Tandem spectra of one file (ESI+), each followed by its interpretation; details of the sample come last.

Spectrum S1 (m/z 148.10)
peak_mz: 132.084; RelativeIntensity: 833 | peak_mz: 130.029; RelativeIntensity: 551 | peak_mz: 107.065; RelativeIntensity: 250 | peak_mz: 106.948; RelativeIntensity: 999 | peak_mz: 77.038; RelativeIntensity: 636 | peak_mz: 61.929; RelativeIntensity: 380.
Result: Likely inorganic or metal-containing ion. A better scan would help confirm this. Estimated probability 0.78. RT 12.5 min.

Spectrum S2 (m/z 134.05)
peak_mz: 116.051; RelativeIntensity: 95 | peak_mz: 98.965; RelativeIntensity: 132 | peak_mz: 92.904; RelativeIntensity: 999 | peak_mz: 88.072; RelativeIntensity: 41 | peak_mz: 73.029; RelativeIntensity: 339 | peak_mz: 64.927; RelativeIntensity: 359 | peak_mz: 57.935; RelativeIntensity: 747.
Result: Likely inorganic or metal-containing ion. Estimated probability 0.80. RT 12.5 min.

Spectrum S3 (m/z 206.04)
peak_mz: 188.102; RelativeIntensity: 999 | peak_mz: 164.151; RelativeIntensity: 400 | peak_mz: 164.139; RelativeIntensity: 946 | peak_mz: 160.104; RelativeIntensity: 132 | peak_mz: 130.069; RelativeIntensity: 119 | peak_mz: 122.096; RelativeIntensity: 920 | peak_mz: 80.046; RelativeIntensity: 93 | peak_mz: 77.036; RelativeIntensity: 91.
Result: Likely inorganic or metal-containing ion. A better scan would help confirm this. Estimated probability 0.78. RT 12.5 min.

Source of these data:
Source: Mus musculus
Acquired on: ABI Sciex 5600 TripleTOF
Preparation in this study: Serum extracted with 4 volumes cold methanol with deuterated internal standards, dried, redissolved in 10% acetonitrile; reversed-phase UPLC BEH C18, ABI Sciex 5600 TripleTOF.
Sample metadata: genotype: Ahr heterozygous (Ahr+/-); material: serum; treatment: none (chow diet); chromatography: Reversed phase; ACQUITY UPLC BEH C18 (100 x 2.1mm,1.7um)
Project: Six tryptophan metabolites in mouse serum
